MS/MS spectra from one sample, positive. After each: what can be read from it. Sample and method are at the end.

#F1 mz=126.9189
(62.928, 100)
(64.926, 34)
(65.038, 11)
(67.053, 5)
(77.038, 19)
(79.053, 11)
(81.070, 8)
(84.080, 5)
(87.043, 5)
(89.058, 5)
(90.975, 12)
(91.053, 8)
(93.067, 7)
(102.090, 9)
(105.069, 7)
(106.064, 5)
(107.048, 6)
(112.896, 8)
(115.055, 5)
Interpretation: Reads as inorganic or metal-containing ion. (p = 0.80). Retention 0.3 min.

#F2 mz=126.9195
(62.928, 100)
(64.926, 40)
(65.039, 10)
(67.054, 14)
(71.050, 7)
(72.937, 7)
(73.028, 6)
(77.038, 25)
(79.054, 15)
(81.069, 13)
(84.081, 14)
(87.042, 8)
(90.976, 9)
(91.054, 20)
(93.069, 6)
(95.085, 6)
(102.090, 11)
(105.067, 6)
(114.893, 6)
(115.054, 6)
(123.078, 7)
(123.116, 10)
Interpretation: Reads as inorganic or metal-containing ion. (p = 0.80). Retention 1.9 min.

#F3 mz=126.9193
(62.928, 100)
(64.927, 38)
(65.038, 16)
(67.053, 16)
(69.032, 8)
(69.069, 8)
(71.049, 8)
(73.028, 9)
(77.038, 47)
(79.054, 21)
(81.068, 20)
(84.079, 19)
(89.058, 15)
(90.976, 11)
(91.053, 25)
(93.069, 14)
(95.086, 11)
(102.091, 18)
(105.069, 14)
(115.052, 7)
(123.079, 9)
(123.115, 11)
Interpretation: Reads as inorganic or metal-containing ion. This scan alone may not settle the call. (p = 0.64). Retention 2.7 min.

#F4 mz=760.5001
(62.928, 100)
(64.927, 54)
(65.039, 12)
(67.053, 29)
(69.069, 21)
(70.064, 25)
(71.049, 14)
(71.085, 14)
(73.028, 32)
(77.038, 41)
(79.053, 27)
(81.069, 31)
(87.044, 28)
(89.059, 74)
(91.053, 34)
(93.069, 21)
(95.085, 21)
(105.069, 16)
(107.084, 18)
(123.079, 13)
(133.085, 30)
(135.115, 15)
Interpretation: Ion formula probably C36H74NO15+. This spectrum alone may not be enough to confirm it. (p = 0.58). Retention 4.4 min.
Annotated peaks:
- 65.039 = C5H5+
- 67.053 = C5H7+
- 69.069 = C5H9+
- 71.049 = C4H7O+
- 71.085 = C5H11+
- 73.028 = C3H5O2+
- 77.038 = C6H5+
- 81.069 = C6H9+
- 87.044 = C4H7O2+
- 89.059 = C4H9O2+
- 91.053 = C7H7+
- 93.069 = C7H9+
- 95.085 = C7H11+
- 133.085 = C6H13O3+

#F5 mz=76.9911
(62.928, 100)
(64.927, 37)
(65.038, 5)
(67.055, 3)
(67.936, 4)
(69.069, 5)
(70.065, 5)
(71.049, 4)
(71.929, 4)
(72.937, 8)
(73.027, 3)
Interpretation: Reads as inorganic or metal-containing ion. (p = 0.80). Retention 9.0 min.

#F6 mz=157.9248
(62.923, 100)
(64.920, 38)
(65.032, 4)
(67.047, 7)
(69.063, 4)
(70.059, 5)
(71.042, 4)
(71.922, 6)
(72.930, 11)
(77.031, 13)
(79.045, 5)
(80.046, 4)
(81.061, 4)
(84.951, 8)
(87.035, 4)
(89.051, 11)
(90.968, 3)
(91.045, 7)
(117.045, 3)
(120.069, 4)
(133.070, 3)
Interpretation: Reads as inorganic or metal-containing ion. (p = 0.80). Retention 9.0 min.

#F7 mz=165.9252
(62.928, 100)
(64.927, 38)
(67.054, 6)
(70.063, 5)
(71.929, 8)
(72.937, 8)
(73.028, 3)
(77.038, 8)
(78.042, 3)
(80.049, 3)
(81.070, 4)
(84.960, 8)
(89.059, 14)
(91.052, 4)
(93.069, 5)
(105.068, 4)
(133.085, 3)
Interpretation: Reads as inorganic or metal-containing ion. (p = 0.80). Retention 9.0 min.

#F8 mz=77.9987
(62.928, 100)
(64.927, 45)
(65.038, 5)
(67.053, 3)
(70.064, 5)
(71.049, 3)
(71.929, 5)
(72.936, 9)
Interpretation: Reads as inorganic or metal-containing ion. (p = 0.80). Retention 9.0 min.

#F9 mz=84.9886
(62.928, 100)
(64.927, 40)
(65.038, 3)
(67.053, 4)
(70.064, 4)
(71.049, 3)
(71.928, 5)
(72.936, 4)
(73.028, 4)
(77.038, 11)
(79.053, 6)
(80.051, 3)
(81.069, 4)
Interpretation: Reads as inorganic or metal-containing ion. (p = 0.80). Retention 9.1 min.

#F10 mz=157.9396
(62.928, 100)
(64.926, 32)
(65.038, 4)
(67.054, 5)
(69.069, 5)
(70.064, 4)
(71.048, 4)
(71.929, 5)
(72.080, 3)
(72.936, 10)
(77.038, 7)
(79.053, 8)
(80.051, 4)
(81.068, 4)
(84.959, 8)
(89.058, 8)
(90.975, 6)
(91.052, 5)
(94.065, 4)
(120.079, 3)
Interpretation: Reads as inorganic or metal-containing ion. (p = 0.80). Retention 9.1 min.

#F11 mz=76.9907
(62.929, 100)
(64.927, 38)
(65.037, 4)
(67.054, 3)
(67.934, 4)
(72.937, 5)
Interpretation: Reads as inorganic or metal-containing ion. (p = 0.80). Retention 9.1 min.

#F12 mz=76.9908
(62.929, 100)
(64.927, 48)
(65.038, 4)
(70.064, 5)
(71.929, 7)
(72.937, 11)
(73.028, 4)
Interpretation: Reads as inorganic or metal-containing ion. (p = 0.80). Retention 9.1 min.

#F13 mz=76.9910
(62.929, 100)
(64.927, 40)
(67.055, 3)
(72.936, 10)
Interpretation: Reads as inorganic or metal-containing ion. (p = 0.80). Retention 9.1 min.

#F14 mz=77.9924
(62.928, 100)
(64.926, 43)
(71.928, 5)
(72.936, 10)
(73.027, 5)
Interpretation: Reads as inorganic or metal-containing ion. (p = 0.80). Retention 9.2 min.

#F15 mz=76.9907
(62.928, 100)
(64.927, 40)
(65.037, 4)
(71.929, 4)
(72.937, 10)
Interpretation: Reads as inorganic or metal-containing ion. (p = 0.80). Retention 9.2 min.

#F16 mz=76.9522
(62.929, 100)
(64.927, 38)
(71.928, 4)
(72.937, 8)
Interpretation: Reads as inorganic or metal-containing ion. (p = 0.80). Retention 9.2 min.

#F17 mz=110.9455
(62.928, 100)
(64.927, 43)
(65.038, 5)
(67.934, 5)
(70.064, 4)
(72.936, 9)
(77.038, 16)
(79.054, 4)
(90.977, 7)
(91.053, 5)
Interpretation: Reads as inorganic or metal-containing ion. This scan alone may not settle the call. (p = 0.57). Retention 9.2 min.

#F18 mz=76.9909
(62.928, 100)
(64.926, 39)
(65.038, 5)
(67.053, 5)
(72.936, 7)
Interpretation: Reads as inorganic or metal-containing ion. (p = 0.80). Retention 9.2 min.

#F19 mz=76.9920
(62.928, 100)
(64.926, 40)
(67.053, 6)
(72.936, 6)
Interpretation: Reads as inorganic or metal-containing ion. (p = 0.80). Retention 9.3 min.

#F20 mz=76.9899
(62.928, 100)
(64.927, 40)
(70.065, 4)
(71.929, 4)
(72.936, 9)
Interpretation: Reads as inorganic or metal-containing ion. (p = 0.80). Retention 9.3 min.

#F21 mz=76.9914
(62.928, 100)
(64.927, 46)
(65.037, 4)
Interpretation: Reads as inorganic or metal-containing ion. (p = 0.80). Retention 9.3 min.

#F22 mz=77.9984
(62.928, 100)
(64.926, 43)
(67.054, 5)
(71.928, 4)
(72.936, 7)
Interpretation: Reads as inorganic or metal-containing ion. (p = 0.80). Retention 9.3 min.

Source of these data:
Instrument: 6540 Q-TOF LC/MS
Preparation in this study: Purified toxin standards analysed by reverse-phase LC-MS/MS on an Agilent 6540 Q-TOF.
Material: azaspiracid AZA-9
Run type: standard
Dataset: MetaboLights MTBLS599 - GNPS Marine toxins spectral database for dereplication purpose
Tags: GNPS Metabolomics MetaboLights
